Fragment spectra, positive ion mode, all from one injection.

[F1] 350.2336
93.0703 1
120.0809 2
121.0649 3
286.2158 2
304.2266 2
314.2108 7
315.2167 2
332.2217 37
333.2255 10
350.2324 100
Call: Formula candidates: C20H32NO4+ (score 0.85, explains 79%). Assuming C20H32NO4+: main product ions: 332.2217 C20H30NO3+, 314.2108 C20H28NO2+, 304.2266 C19H30NO2+, 286.2158 C19H28NO+, 121.0649 C8H9O+, 120.0809 C8H10N+. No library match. Elutes at 194 s.

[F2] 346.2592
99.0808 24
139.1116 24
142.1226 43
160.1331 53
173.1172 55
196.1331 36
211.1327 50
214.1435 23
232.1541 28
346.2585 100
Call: Likely formula C18H35NO5 ([M+H]+, ion C18H36NO5+). Estimated probability 0.87. Elutes at 204 s.
Peak formulas, by exact mass: m/z 99.0808 C6H11O+; m/z 139.1116 C9H15O+; m/z 142.1226 C8H16NO+; m/z 160.1331 C8H18NO2+; m/z 173.1172 C9H17O3+; m/z 214.1435 C11H20NO3+; m/z 232.1541 C11H22NO4+; m/z 346.2585 C18H36NO5+ precursor

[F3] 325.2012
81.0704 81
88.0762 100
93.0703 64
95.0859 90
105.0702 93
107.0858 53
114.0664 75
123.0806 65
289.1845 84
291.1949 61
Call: Low-mass fragments fit 123.0806 C8H11O+, 114.0664 C4H8N3O+, 107.0858 C8H11+, 105.0702 C8H9+, 95.0859 C7H11+, 93.0703 C7H9+, 88.0762 C4H10NO+, 81.0704 C6H9+. No confident formula. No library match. Elutes at 212 s.

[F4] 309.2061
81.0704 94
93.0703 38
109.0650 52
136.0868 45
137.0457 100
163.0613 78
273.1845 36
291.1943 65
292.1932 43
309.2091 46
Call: Low-mass fragments fit 136.0868 C7H10N3+, 109.0650 C7H9O+, 93.0703 C7H9+, 81.0704 C6H9+. No confident formula. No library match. Elutes at 180 s.

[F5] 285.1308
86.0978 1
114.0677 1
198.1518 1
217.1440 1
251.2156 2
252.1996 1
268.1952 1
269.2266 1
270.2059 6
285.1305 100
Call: Ion formula C12H22NaO6+; adduct and structure open. Another ion of the same compound would help confirm this. Elutes at 159 s.

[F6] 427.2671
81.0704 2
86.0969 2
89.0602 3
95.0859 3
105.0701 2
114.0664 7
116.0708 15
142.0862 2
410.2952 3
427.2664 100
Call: Low-mass fragments fit 116.0708 C5H10NO2+, 114.0664 C4H8N3O+, 105.0701 C8H9+, 95.0859 C7H11+, 89.0602 C4H9O2+, 86.0969 C5H12N+, 81.0704 C6H9+. No confident formula. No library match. Elutes at 224 s.

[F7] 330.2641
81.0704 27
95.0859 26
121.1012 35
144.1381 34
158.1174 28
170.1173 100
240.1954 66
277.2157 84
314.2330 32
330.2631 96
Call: Ion formula C18H36NO4+; adduct and structure open. This scan alone may not settle the call. Estimated probability 0.93. Elutes at 212 s.
Peak formulas, by exact mass: m/z 81.0704 C6H9+; m/z 95.0859 C7H11+; m/z 144.1381 C8H18NO+; m/z 158.1174 C8H16NO2+; m/z 170.1173 C9H16NO2+; m/z 240.1954 C14H26NO2+ (loss of C4H10O2); m/z 277.2157 C18H29O2+ (loss of 2 H2O + NH3); m/z 314.2330 C17H32NO4+ (loss of CH4); m/z 330.2631 C18H36NO4+ precursor

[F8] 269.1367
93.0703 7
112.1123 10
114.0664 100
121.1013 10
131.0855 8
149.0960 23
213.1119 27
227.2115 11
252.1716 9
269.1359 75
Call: Low-mass fragments fit 131.0855 C10H11+, 114.0664 C4H8N3O+, 112.1123 C7H14N+, 93.0703 C7H9+. No confident formula. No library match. Elutes at 164 s.

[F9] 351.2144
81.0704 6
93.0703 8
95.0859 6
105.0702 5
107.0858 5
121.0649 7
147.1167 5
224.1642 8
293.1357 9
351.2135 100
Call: Low-mass fragments fit 147.1167 C11H15+, 121.0649 C8H9O+, 107.0858 C8H11+, 105.0702 C8H9+, 95.0859 C7H11+, 93.0703 C7H9+, 81.0704 C6H9+. No confident formula. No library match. Elutes at 224 s.

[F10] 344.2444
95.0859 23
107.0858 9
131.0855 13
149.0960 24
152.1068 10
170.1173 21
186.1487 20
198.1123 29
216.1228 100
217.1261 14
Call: Likely formula C18H33NO5 ([M+H]+, ion C18H34NO5+). Likely class: Carboxylic acids and derivatives. Estimated probability 0.81. Elutes at 216 s.
Peak formulas, by exact mass: m/z 95.0859 C7H11+; m/z 107.0858 C8H11+; m/z 131.0855 C10H11+; m/z 149.0960 C10H13O+; m/z 152.1068 C9H14NO+; m/z 170.1173 C9H16NO2+; m/z 186.1487 C10H20NO2+; m/z 198.1123 C10H16NO3+; m/z 216.1228 C10H18NO4+

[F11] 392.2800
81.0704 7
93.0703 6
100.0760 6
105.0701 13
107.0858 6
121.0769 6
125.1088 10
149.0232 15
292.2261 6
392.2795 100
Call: Ion formula probably C23H38NO4+. Estimated probability 0.68. Elutes at 220 s.
Peak formulas, by exact mass: m/z 81.0704 C6H9+; m/z 93.0703 C7H9+; m/z 100.0760 C5H10NO+; m/z 105.0701 C8H9+; m/z 107.0858 C8H11+; m/z 149.0232 C8H5O3+; m/z 392.2795 C23H38NO4+ precursor

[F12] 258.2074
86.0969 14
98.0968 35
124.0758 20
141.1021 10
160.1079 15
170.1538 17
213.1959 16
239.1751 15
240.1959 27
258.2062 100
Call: Ion formula probably C14H28NO3+. Estimated probability 0.75. Elutes at 155 s.
Peak formulas, by exact mass: m/z 86.0969 C5H12N+; m/z 98.0968 C6H12N+; m/z 124.0758 C7H10NO+; m/z 170.1538 C10H20NO+ (loss of C4H8O2); m/z 240.1959 C14H26NO2+ (loss of H2O); m/z 258.2062 C14H28NO3+ precursor

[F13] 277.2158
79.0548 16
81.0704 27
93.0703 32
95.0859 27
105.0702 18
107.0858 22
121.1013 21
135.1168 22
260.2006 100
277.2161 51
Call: Ion formula C18H29O2+; adduct and structure open. Estimated probability 1.00. Elutes at 210 s.
Peak formulas, by exact mass: m/z 79.0548 C6H7+; m/z 81.0704 C6H9+; m/z 93.0703 C7H9+; m/z 95.0859 C7H11+; m/z 105.0702 C8H9+; m/z 107.0858 C8H11+; m/z 135.1168 C10H15+; m/z 277.2161 C18H29O2+ precursor

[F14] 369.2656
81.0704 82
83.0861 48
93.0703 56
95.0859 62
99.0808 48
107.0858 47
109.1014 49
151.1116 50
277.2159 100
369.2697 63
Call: Low-mass fragments fit 109.1014 C8H13+, 107.0858 C8H11+, 99.0808 C6H11O+, 95.0859 C7H11+, 93.0703 C7H9+, 83.0861 C6H11+, 81.0704 C6H9+. Formula candidates: C20H38N2O2P+ (score 0.09, explains 100%). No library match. Elutes at 217 s.

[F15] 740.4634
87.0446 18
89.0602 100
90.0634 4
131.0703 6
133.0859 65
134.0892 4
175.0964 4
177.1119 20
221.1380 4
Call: [M+NH4]+ of C32H66O17, probably HO-PEG16-OH, OCCOCCOCCOCCOCCOCCOCCOCCOCCOCCOCCOCCOCCOCCOCCOCCO. Estimated probability 0.84. Elutes at 159 s.
Possible structures for C32H66O17 [M+NH4]+ (probability): 0.84 HO-PEG16-OH, OCCOCCOCCOCCOCCOCCOCCOCCOCCOCCOCCOCCOCCOCCOCCOCCO; 0.16 other
Peak formulas, by exact mass: m/z 87.0446 C4H7O2+; m/z 89.0602 C4H9O2+ (piece *CCOCCO); m/z 131.0703 C6H11O3+; m/z 133.0859 C6H13O3+ (piece *CCOCCOCCO); m/z 177.1119 C8H17O4+ (piece *CCOCCOCCOCCO)

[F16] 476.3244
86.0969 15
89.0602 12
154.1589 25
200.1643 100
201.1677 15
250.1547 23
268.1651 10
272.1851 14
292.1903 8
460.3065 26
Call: Low-mass fragments fit 154.1589 C10H20N+, 89.0602 C4H9O2+, 86.0969 C5H12N+. No confident formula. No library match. Elutes at 224 s.

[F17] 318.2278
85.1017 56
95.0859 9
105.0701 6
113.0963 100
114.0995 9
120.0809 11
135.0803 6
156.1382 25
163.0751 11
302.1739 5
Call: Formula candidates: C16H32NO5+ (score 0.58, explains 85%). Assuming C16H32NO5+: peaks explained: 163.0751 C10H11O2+, 156.1382 C9H18NO+, 135.0803 C9H11O+, 120.0809 C8H10N+, 113.0963 C7H13O+, 105.0701 C8H9+, 95.0859 C7H11+, 85.1017 C6H13+. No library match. Elutes at 215 s.

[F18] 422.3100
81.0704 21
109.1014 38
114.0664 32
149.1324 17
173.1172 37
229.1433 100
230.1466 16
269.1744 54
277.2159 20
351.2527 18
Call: Low-mass fragments fit 149.1324 C11H17+, 114.0664 C4H8N3O+, 109.1014 C8H13+, 81.0704 C6H9+. Formula candidates: C21H44NO7+ (score 0.28, explains 73%). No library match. Elutes at 219 s.

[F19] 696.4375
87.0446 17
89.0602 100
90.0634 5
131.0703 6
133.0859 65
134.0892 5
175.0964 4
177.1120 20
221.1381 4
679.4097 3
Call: [M+NH4]+ of C30H62O16, probably HO-PEG15-OH, OCCOCCOCCOCCOCCOCCOCCOCCOCCOCCOCCOCCOCCOCCOCCO. Estimated probability 0.89. Elutes at 155 s.
Possible structures for C30H62O16 [M+NH4]+ (probability): 0.89 HO-PEG15-OH, OCCOCCOCCOCCOCCOCCOCCOCCOCCOCCOCCOCCOCCOCCOCCO; 0.11 other
Peak formulas, by exact mass: m/z 87.0446 C4H7O2+; m/z 89.0602 C4H9O2+ (piece *CCOCCO); m/z 131.0703 C6H11O3+; m/z 133.0859 C6H13O3+ (piece *CCOCCOCCO); m/z 177.1120 C8H17O4+ (piece *CCOCCOCCOCCO)

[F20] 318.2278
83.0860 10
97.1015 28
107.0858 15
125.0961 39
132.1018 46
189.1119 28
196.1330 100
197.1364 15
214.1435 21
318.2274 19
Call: Low-mass fragments fit 125.0961 C8H13O+, 107.0858 C8H11+, 97.1015 C7H13+, 83.0860 C6H11+. Formula candidates: C16H32NO5+ (score 0.41, explains 82%). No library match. Elutes at 203 s.

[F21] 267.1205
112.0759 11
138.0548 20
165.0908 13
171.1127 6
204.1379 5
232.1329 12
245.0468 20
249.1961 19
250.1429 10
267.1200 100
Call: Ion formula probably C12H20NaO5+. Another ion of the same compound would help confirm this. Elutes at 182 s.

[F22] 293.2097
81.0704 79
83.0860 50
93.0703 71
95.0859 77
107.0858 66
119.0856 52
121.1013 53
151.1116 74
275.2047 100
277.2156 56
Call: Ion formula C18H29O3+; adduct and structure open. Estimated probability 1.00. Elutes at 220 s.
Peak formulas, by exact mass: m/z 81.0704 C6H9+; m/z 83.0860 C6H11+; m/z 93.0703 C7H9+; m/z 95.0859 C7H11+; m/z 107.0858 C8H11+; m/z 119.0856 C9H11+; m/z 151.1116 C10H15O+

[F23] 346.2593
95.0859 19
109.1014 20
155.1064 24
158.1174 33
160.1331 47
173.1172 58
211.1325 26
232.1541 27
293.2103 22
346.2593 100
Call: Likely formula C18H35NO5 ([M+H]+, ion C18H36NO5+). Estimated probability 0.85. Elutes at 209 s.
Peak formulas, by exact mass: m/z 95.0859 C7H11+; m/z 109.1014 C8H13+; m/z 155.1064 C9H15O2+; m/z 158.1174 C8H16NO2+; m/z 160.1331 C8H18NO2+; m/z 173.1172 C9H17O3+; m/z 232.1541 C11H22NO4+; m/z 293.2103 C18H29O3+ (loss of 2 H2O + NH3); m/z 346.2593 C18H36NO5+ precursor

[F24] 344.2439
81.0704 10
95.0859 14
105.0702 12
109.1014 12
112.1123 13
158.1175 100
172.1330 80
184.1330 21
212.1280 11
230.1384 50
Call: Likely formula C18H33NO5 ([M+H]+, ion C18H34NO5+). This scan alone may not settle the call. Estimated probability 0.70. Elutes at 210 s.
Peak formulas, by exact mass: m/z 81.0704 C6H9+; m/z 95.0859 C7H11+; m/z 105.0702 C8H9+; m/z 109.1014 C8H13+; m/z 112.1123 C7H14N+; m/z 158.1175 C8H16NO2+; m/z 172.1330 C9H18NO2+; m/z 184.1330 C10H18NO2+; m/z 212.1280 C11H18NO3+; m/z 230.1384 C11H20NO4+

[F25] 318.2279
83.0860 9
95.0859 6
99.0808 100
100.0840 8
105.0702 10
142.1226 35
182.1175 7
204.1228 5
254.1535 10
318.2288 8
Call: Formula candidates: C16H32NO5+ (score 0.51, explains 82%). Assuming C16H32NO5+: fragment formulas: 204.1228 C9H18NO4+, 142.1226 C8H16NO+, 105.0702 C8H9+, 99.0808 C6H11O+, 95.0859 C7H11+, 83.0860 C6H11+. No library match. Elutes at 209 s.

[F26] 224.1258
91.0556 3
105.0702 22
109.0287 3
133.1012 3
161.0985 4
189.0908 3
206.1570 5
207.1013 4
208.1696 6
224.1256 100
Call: Likely formula C10H19NO3 ([M+Na]+, ion C10H19NNaO3+). Likely class: Carboxylic acids and derivatives. Another ion of the same compound would help confirm this. Estimated probability 0.80. Elutes at 173 s.
Peak formulas, by exact mass: m/z 105.0702 C8H9+; m/z 109.0287 C6H5O2+; m/z 133.1012 C10H13+ (loss of H6NNaO3); m/z 224.1256 C10H19NNaO3+ precursor

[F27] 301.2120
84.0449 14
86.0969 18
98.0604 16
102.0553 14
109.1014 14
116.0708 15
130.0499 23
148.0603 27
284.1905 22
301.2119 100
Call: Likely formula C15H28N2O4 ([M+H]+, ion C15H29N2O4+). Estimated probability 0.84. Elutes at 146 s.
Peak formulas, by exact mass: m/z 84.0449 C4H6NO+; m/z 86.0969 C5H12N+; m/z 98.0604 C5H8NO+; m/z 102.0553 C4H8NO2+; m/z 109.1014 C8H13+; m/z 116.0708 C5H10NO2+; m/z 130.0499 C5H8NO3+; m/z 148.0603 C5H10NO4+; m/z 301.2119 C15H29N2O4+ precursor

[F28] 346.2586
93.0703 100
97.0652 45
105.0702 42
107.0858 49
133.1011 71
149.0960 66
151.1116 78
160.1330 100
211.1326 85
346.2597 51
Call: Ion formula probably C18H36NO5+. Another ion of the same compound would help confirm this. Estimated probability 0.88. Elutes at 222 s.
Peak formulas, by exact mass: m/z 93.0703 C7H9+; m/z 97.0652 C6H9O+; m/z 105.0702 C8H9+; m/z 107.0858 C8H11+; m/z 133.1011 C10H13+; m/z 149.0960 C10H13O+; m/z 151.1116 C10H15O+; m/z 160.1330 C8H18NO2+; m/z 346.2597 C18H36NO5+ precursor

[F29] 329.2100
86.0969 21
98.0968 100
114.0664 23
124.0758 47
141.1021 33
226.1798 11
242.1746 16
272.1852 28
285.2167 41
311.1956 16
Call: Low-mass fragments fit 124.0758 C7H10NO+, 114.0664 C4H8N3O+, 98.0968 C6H12N+, 86.0969 C5H12N+. No confident formula. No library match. Elutes at 147 s.

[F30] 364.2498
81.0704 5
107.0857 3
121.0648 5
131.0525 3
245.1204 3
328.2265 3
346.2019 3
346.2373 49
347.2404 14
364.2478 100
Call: Ion formula probably C21H34NO4+. Estimated probability 0.69. Elutes at 210 s.
Peak formulas, by exact mass: m/z 81.0704 C6H9+; m/z 107.0857 C8H11+; m/z 121.0648 C8H9O+; m/z 328.2265 C21H30NO2+ (loss of 2 H2O); m/z 346.2373 C21H32NO3+ (loss of H2O); m/z 364.2478 C21H34NO4+ precursor

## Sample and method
Source: Homo sapiens
MS platform: Q Exactive
Study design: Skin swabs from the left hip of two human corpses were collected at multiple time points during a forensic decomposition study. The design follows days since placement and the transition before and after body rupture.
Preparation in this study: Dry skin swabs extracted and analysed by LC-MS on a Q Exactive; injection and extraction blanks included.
Material: skin swab, left hip (dry swab)
Time: 18 days since placement
Clinical group: post rupture
Study: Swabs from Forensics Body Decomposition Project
Keywords: Corpse, Swab, Decomposition
